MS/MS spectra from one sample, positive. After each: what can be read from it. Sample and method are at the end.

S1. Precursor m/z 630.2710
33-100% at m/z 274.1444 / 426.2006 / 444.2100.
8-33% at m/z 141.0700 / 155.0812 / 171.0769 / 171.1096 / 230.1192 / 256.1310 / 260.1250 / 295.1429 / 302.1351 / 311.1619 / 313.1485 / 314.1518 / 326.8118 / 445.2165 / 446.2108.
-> Small ions: 155.0812 C7H11N2O2+, 141.0700 C11H9+. Formula: undetermined. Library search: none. RT 64 s.

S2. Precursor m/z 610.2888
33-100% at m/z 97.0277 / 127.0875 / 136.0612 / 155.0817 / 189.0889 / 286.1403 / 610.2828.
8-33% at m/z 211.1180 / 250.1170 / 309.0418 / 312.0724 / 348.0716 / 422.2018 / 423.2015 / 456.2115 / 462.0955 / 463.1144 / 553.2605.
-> Small ions: 155.0817 C7H11N2O2+, 136.0612 C5H6N5+, 97.0277 C5H5O2+. Formula: undetermined. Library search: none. RT 75 s.

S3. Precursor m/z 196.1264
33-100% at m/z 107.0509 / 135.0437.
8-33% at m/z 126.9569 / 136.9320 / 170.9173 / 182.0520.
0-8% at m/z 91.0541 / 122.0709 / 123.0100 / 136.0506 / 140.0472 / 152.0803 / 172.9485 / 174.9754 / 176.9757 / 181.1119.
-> Formula: undetermined. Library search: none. RT 288 s.

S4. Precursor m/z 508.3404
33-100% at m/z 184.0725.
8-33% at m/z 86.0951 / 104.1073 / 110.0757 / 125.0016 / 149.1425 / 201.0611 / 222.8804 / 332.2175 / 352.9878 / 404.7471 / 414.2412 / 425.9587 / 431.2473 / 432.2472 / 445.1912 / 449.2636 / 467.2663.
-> Likely the lipid LPC 17:1 (C25H50NO7P, [M+H]+). RT 366 s.

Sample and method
Sample origin: Peptoniphilus lacrimalis
Acquired on: maXis
Medium: fecal culture medium with bile salts
Extract: methanol
Strain: Peptoniphilus lacrimalis DNF00528
Time: 72 h anaerobic incubation
Material: bacterial culture
Method: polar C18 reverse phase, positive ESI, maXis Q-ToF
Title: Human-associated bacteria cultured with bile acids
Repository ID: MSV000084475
